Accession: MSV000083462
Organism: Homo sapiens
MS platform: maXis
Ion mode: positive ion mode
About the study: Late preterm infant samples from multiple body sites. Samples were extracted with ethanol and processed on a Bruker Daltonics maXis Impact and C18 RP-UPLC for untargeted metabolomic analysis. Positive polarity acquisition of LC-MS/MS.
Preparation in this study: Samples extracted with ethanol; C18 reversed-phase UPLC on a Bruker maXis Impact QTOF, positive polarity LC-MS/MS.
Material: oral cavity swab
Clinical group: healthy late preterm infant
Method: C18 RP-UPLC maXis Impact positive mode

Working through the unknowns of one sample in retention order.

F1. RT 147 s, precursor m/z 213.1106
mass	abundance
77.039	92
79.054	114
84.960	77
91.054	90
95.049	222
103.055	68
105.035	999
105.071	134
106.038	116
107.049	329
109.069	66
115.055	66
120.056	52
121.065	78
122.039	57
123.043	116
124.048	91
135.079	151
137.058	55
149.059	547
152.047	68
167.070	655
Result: Likely formula C11H16O4 ([M+H]+, ion C11H17O4+).
Chance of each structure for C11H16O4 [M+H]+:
- 4-(3-hydroxypropyl)-2,6-dimethoxyphenol, COc1cc(CCCO)cc(OC)c1O 0.11
- 2-[2-hydroxyethoxy(phenyl)methoxy]ethanol, OCCOC(OCCO)c1ccccc1 0.04
- none of these 0.85
Assigned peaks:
- m/z 167.070 C9H11O3+ (loss of C2H6O)
- m/z 149.059 C9H9O2+ (loss of C2H8O2)
- m/z 135.079 C9H11O+ (loss of C2H6O3)
- m/z 123.043 C7H7O2+ (loss of C4H10O2)
- m/z 121.065 C8H9O+ (loss of C3H8O3)
- m/z 115.055 C9H7+ (loss of C2H10O4)
- m/z 107.049 C7H7O+
- m/z 105.071 C8H9+
- m/z 105.035 C7H5O+
- m/z 103.055 C8H7+
- m/z 95.049 C6H7O+
- m/z 91.054 C7H7+
- m/z 79.054 C6H7+
- m/z 77.039 C6H5+

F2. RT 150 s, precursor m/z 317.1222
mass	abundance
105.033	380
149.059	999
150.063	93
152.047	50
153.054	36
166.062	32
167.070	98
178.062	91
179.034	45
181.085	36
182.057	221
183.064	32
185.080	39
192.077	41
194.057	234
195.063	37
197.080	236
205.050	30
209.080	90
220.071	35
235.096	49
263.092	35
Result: Ion formula probably C14H21O8+. This spectrum alone may not be enough to confirm it.
Assigned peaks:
- m/z 235.096 C13H15O4+ (loss of CH6O4)
- m/z 209.080 C11H13O4+
- m/z 197.080 C10H13O4+
- m/z 167.070 C9H11O3+
- m/z 149.059 C9H9O2+
- m/z 105.033 C7H5O+

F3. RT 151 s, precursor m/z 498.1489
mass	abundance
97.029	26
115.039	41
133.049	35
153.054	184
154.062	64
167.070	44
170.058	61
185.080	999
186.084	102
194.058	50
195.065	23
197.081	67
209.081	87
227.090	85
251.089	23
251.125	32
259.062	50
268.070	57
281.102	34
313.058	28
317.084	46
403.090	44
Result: Ion formula probably C19H29N3NaO9S+. This ion alone may not settle the call.
Assigned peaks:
- m/z 115.039 C5H7O3+

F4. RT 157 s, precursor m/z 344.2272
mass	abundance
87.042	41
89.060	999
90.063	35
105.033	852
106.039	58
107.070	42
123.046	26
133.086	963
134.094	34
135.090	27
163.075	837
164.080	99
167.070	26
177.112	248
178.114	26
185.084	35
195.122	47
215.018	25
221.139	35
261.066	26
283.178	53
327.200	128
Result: Likely heptaethylene glycol, OCCOCCOCCOCCOCCOCCOCCO (C14H30O8, [M+NH4]+). Likely class: Organooxygen compounds.
Chance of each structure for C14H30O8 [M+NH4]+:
- heptaethylene glycol, OCCOCCOCCOCCOCCOCCOCCO 0.88
- none of these 0.12
Assigned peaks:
- m/z 327.200 C14H31O8+ (loss of NH3)
- m/z 283.178 C12H27O7+ (piece *OCCOCCOCCOCCOCCOCCO)
- m/z 195.122 C8H19O5+ (piece *OCCOCCOCCOCCO)
- m/z 177.112 C8H17O4+ (piece *CCOCCOCCOCCO)
- m/z 163.075 C10H11O2+
- m/z 133.086 C6H13O3+ (piece *CCOCCOCCO)
- m/z 107.070 C4H11O3+ (piece *OCCOCCO)
- m/z 105.033 C7H5O+
- m/z 89.060 C4H9O2+ (piece *CCOCCO)

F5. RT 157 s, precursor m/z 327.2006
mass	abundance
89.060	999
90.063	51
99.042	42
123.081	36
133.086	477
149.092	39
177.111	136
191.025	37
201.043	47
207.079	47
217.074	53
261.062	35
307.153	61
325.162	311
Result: Likely formula C15H26N4O4 ([M+H]+, ion C15H27N4O4+). A better scan would help confirm this.
Chance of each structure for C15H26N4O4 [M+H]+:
- CC=C(N)C(=O)N1CCCC1C(=O)NC(CCCCN)C(=O)O (in silico) 0.11
- none of these 0.89

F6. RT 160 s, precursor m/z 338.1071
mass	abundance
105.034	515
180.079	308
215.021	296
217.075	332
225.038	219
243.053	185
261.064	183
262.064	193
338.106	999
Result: Ion formula probably C18H18NaO5+. The selected precursor is its M+1 isotope peak.

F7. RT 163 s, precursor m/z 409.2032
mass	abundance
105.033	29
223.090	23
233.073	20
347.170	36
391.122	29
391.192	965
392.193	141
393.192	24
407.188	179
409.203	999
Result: Losses from the precursor: H2O to 391.192. No formula scored well. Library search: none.

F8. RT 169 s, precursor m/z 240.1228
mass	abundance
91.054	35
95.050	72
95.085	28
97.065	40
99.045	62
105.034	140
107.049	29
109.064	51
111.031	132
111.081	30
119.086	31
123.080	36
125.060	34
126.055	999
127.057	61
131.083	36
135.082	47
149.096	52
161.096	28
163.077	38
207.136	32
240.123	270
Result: Likely formula C12H17NO4 ([M+H]+, ion C12H18NO4+).
Assigned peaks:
- m/z 240.123 C12H18NO4+ precursor
- m/z 149.096 C10H13O+ (loss of C2H5NO3)
- m/z 135.082 C9H11O+
- m/z 126.055 C6H8NO2+
- m/z 109.064 C7H9O+
- m/z 105.034 C7H5O+
- m/z 99.045 C5H7O2+
- m/z 97.065 C6H9O+
- m/z 95.050 C6H7O+

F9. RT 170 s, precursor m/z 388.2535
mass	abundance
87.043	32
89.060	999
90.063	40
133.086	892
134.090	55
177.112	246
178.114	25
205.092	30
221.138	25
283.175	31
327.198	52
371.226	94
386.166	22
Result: Likely Octaethylene glycol, OCCOCCOCCOCCOCCOCCOCCOCCO (C16H34O9, [M+NH4]+). Likely class: Organooxygen compounds.
Chance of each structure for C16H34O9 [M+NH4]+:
- Octaethylene glycol, OCCOCCOCCOCCOCCOCCOCCOCCO 0.88
- none of these 0.12
Assigned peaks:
- m/z 371.226 C16H35O9+ (loss of NH3)
- m/z 327.198 C14H31O8+ (piece *OCCOCCOCCOCCOCCOCCOCCO)
- m/z 177.112 C8H17O4+ (piece *CCOCCOCCOCCO)
- m/z 133.086 C6H13O3+ (piece *CCOCCOCCO)
- m/z 89.060 C4H9O2+ (piece *CCOCCO)

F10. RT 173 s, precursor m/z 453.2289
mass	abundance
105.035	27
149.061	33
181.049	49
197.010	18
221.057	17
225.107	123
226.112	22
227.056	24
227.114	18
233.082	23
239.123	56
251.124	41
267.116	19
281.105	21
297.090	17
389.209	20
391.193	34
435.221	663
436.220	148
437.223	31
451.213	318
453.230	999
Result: Likely formula C19H34N4O7 ([M+Na]+, ion C19H34N4NaO7+). This ion alone may not settle the call.
Assigned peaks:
- m/z 453.230 C19H34N4NaO7+ precursor
- m/z 435.221 C19H32N4NaO6+ (loss of H2O)
- m/z 391.193 C17H28N4NaO5+ (loss of C2H6O2)
- m/z 225.107 C7H17N2O6+
- m/z 149.061 C9H9O2+
- m/z 105.035 C7H5O+

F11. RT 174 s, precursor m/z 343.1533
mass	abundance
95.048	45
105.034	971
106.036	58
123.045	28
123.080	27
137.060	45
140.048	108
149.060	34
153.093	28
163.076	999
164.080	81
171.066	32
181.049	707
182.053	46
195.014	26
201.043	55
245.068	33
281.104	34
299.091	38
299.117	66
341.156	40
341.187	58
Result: Tentatively Di(propylene glycol) dibenzoate, CC(COCC(C)OC(=O)c1ccccc1)OC(=O)c1ccccc1 or a related isomer (C20H22O5, [M+H]+). A better scan would help confirm this.
Chance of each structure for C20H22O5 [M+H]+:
- Di(propylene glycol) dibenzoate, CC(COCC(C)OC(=O)c1ccccc1)OC(=O)c1ccccc1 0.28
- 2-(2-benzoyloxypropoxy)propyl benzoate, CC(COC(=O)c1ccccc1)OCC(C)OC(=O)c1ccccc1 0.17
- 3-(3-benzoyloxypropoxy)propyl benzoate, O=C(OCCCOCCCOC(=O)c1ccccc1)c1ccccc1 0.09
- none of these 0.46
Assigned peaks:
- m/z 181.049 C9H9O4+
- m/z 163.076 C10H11O2+
- m/z 137.060 C8H9O2+
- m/z 105.034 C7H5O+
- m/z 95.048 C6H7O+

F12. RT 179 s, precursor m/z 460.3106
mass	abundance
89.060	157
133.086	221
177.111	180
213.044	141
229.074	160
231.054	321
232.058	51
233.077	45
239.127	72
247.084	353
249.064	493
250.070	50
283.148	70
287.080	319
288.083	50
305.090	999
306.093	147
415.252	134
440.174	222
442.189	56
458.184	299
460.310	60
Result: Ion formula probably C20H46NO10+. A better scan would help confirm this. Some main peaks are unassigned, so the spectrum may be mixed.

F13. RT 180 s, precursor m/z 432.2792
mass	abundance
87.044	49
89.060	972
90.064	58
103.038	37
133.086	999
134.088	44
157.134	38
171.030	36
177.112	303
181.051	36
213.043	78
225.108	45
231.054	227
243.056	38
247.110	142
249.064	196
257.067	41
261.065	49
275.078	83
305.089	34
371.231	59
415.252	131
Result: Likely Nonaethylene glycol, OCCOCCOCCOCCOCCOCCOCCOCCOCCO (C18H38O10, [M+NH4]+). Likely class: Organooxygen compounds.
Chance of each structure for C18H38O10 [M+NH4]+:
- Nonaethylene glycol, OCCOCCOCCOCCOCCOCCOCCOCCOCCO 0.82
- none of these 0.18
Assigned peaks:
- m/z 415.252 C18H39O10+ (loss of NH3)
- m/z 371.231 C16H35O9+ (piece *OCCOCCOCCOCCOCCOCCOCCOCCO)
- m/z 177.112 C8H17O4+ (piece *CCOCCOCCOCCO)
- m/z 133.086 C6H13O3+ (piece *CCOCCOCCO)
- m/z 89.060 C4H9O2+ (piece *CCOCCO)
- m/z 87.044 C4H7O2+

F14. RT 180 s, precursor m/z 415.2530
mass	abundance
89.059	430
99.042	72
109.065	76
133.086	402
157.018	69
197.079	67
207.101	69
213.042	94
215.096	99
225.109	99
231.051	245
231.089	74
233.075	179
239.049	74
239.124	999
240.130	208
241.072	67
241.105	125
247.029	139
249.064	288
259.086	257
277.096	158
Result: Composition C18H39O10+; not identified further. A better scan would help confirm this. Some main peaks are unassigned, so the spectrum may be mixed.

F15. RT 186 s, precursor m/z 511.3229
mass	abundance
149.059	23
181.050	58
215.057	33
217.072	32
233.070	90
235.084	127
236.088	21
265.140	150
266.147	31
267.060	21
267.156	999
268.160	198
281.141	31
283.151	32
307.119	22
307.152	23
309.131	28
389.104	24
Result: Composition C26H48NaO8+; not identified further. A better scan would help confirm this.
Assigned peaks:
- m/z 267.156 C13H24NaO4+
- m/z 265.140 C13H22NaO4+
- m/z 235.084 C9H15O7+
